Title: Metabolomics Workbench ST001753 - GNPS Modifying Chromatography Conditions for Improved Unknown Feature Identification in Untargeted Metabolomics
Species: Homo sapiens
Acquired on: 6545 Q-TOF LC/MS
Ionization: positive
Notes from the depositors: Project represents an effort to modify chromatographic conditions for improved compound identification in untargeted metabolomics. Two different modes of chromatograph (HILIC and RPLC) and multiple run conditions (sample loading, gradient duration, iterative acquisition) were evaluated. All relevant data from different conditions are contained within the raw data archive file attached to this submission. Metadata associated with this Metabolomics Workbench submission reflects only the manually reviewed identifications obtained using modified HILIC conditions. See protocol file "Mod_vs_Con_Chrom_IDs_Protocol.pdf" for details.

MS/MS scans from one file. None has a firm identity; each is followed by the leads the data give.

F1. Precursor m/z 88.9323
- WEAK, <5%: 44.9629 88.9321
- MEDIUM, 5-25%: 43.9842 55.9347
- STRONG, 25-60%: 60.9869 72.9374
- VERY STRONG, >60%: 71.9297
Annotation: Likely inorganic or metal-containing ion.

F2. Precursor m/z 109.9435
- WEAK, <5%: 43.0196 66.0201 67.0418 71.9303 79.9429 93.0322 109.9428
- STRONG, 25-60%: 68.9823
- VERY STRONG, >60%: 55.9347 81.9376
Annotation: Likely inorganic or metal-containing ion.

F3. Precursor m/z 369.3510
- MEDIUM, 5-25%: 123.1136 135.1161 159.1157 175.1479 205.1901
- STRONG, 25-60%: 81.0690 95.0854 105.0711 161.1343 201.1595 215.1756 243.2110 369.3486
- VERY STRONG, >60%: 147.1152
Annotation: The ion is C27H45+. Some main peaks are unassigned, so the spectrum may be mixed.
